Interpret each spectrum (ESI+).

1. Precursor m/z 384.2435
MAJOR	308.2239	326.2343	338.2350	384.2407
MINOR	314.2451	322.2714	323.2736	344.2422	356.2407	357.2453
Losses from the precursor: CH2O2 to 338.2350. No confident formula. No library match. Eluted at 642 s.

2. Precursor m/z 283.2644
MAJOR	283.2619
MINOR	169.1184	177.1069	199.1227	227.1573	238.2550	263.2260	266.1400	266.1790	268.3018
Best ion formula, uncertain: C18H35O2+. Another ion of the same compound would help confirm this. Eluted at 640 s.

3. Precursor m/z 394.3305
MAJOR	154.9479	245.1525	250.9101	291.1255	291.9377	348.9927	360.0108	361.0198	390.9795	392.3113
Best ion formula, uncertain: C22H45NNaO3+. Another ion of the same compound would help confirm this. Some main peaks are unassigned, so the spectrum may be mixed. Eluted at 567 s.

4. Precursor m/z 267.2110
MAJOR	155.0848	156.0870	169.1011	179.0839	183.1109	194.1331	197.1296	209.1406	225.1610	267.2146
Losses from the precursor: C3H6 to 225.1610. No confident formula. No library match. Eluted at 626 s.

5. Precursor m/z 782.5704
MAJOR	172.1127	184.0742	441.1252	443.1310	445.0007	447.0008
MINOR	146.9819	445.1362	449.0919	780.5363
Best ion formula, uncertain: C42H82NNaO8P+. Another ion of the same compound would help confirm this. Eluted at 681 s.

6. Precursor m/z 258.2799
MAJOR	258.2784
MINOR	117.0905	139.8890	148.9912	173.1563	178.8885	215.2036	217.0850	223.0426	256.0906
Best ion formula, uncertain: C16H36NO+. A better scan would help confirm this. Eluted at 486 s.

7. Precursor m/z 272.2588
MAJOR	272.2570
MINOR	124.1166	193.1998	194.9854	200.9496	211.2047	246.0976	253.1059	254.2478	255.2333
Ion formula C16H34NO2+; adduct and structure open. Eluted at 564 s.

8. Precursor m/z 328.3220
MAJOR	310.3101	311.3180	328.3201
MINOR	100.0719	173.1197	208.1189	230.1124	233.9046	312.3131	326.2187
Ion C20H42NO2+, likely [M+H]+ of C20H41NO2; structure open. Eluted at 559 s.

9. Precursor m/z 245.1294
MAJOR	120.0815 [C8H10N+]	154.0742	245.1266 [C14H17N2O2+ precursor]
MINOR	98.0621	106.0667 [C7H8N+]	121.0828	136.9736	153.0670 [C7H9N2O2+ loss of C7H8]	173.1223	217.1337 [C13H17N2O+ loss of CO]
Ion C14H17N2O2+, likely [M+H]+ of C14H16N2O2; structure open. Likely class: Carboxylic acids and derivatives. Eluted at 227 s.
Chance of each structure for C14H16N2O2 [M+H]+: 24% cyclo(L-Phe-D-Pro), O=C1NC(Cc2ccccc2)C(=O)N2CCCC12; 76% none of these

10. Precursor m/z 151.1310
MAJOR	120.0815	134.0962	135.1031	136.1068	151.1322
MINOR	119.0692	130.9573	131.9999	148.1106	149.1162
By mass alone: 149.1162 C7H17O3+. No confident formula. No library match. Eluted at 91 s.

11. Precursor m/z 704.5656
MAJOR	184.0721 [C5H15NO4P+]	563.5394 [C37H71O3+]	704.5588 [C39H79NO7P+ precursor]
MINOR	135.0021	185.0741	230.8800	393.2851	564.5397	565.5698	659.7745
Best ion formula, uncertain: C39H79NO7P+. A better scan would help confirm this. Eluted at 675 s.

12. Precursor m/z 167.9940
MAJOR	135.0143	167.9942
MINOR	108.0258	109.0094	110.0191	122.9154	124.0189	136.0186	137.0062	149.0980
[M+H]+ of C7H5NS2; best candidate, uncertain: 2-Mercaptobenzothiazole, Sc1nc2ccccc2s1. Eluted at 299 s.

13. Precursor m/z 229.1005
MAJOR	125.0689 [C6H9N2O+]	153.1050	181.0968 [C9H13N2O2+ loss of CH4S]
MINOR	104.0542 [C4H10NS+]	104.9412	120.9770	141.0138	147.9314	160.9577	182.0984
[M+H]+ of C10H16N2O2S; a weak lead is cyclo(methionylpropyl), CSCCC1NC(=O)C2CCCN2C1=O or something close to it. A better scan would help confirm this. Eluted at 159 s.
Chance of each structure for C10H16N2O2S [M+H]+: 55% cyclo(methionylpropyl), CSCCC1NC(=O)C2CCCN2C1=O; 45% none of these

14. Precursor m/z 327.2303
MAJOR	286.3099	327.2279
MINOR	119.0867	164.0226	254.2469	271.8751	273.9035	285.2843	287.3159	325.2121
Ion formula C20H32NaO2+; adduct and structure open. Another ion of the same compound would help confirm this. Eluted at 630 s.

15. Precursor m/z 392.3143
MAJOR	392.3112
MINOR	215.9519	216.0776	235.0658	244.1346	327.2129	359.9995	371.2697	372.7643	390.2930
Best ion formula, uncertain: C22H43NNaO3+. Some main peaks are unassigned, so the spectrum may be mixed. Eluted at 592 s.

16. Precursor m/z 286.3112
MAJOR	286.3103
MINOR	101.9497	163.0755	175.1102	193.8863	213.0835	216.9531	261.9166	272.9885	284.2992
Best ion formula, uncertain: C18H40NO+. A better scan would help confirm this. Eluted at 546 s.

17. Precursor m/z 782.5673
MAJOR	146.9767	184.0711 [C5H15NO4P+]
MINOR	264.2654 [C18H34N+]	406.3208	434.7631	507.9046	679.0937	715.4141	780.5649	782.5744 [C44H81NO8P+ precursor]
A weak lead: PC 36:4, C44H80NO8P, [M+H]+. Eluted at 670 s.

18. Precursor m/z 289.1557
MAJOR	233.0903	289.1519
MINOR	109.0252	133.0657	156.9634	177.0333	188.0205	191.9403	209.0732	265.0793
Best ion formula, uncertain: C12H27NaO4P+. A better scan would help confirm this. Eluted at 533 s.

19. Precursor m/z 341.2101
MAJOR	105.0337 [C7H5O+]	163.0756 [C10H11O2+]
MINOR	106.0390	164.0776	218.0715	264.2668	276.9488	325.3327	339.1902	341.2078 [C22H29O3+ precursor]
Best ion formula, uncertain: C22H29O3+. A better scan would help confirm this. Eluted at 579 s.

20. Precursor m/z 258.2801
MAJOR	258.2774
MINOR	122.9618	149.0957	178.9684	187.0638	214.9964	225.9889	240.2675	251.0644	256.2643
Best ion formula, uncertain: C16H36NO+. A better scan would help confirm this. Eluted at 487 s.

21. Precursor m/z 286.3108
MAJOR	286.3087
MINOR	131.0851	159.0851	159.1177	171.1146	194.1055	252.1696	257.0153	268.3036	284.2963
Best ion formula, uncertain: C18H40NO+. A better scan would help confirm this. Eluted at 607 s.

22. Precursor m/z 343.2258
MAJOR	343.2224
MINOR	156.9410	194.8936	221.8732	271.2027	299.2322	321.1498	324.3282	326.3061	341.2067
Best ion formula, uncertain: C20H32NaO3+. Another ion of the same compound would help confirm this. Eluted at 538 s.

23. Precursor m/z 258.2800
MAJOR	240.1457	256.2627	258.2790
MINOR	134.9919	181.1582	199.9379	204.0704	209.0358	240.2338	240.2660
Best ion formula, uncertain: C16H36NO+. A better scan would help confirm this. Eluted at 553 s.

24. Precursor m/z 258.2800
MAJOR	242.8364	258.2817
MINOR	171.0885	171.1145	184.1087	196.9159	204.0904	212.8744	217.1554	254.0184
Best ion formula, uncertain: C16H36NO+. A better scan would help confirm this. Some main peaks are unassigned, so the spectrum may be mixed. Eluted at 552 s.

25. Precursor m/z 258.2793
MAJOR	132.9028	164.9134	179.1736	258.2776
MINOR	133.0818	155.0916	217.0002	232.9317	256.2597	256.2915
Best ion formula, uncertain: C16H36NO+. A better scan would help confirm this. Some main peaks are unassigned, so the spectrum may be mixed. Eluted at 664 s.

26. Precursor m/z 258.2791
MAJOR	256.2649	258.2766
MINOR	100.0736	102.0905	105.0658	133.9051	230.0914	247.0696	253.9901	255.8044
Best ion formula, uncertain: C16H36NO+. A better scan would help confirm this. Eluted at 675 s.

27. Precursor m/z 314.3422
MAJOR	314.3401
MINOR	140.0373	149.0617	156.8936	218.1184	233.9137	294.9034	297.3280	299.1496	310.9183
Best ion formula, uncertain: C20H44NO+. A better scan would help confirm this. Eluted at 610 s.

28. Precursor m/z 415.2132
MAJOR	119.0854 [C9H11+]	281.1407 [C15H21O5+]	415.2089 [C24H31O6+ precursor]
MINOR	107.0860 [C8H11+]	111.0431 [C6H7O2+]	120.0886	135.0827	147.0738	372.2646	413.2701
Ion C24H31O6+, likely [M+H]+ of C24H30O6; structure open. Eluted at 482 s.

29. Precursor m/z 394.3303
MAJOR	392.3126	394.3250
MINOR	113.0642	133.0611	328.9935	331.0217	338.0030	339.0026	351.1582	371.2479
Best ion formula, uncertain: C22H45NNaO3+. Another ion of the same compound would help confirm this. Some main peaks are unassigned, so the spectrum may be mixed. Eluted at 583 s.

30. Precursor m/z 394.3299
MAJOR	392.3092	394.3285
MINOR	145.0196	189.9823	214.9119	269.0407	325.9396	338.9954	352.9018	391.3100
Ion formula C22H45NNaO3+; adduct and structure open. Another ion of the same compound would help confirm this. Eluted at 581 s.

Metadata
Source: Actinomyces sp. XH001
MS platform: maXis
Material: biofilm extract
Project: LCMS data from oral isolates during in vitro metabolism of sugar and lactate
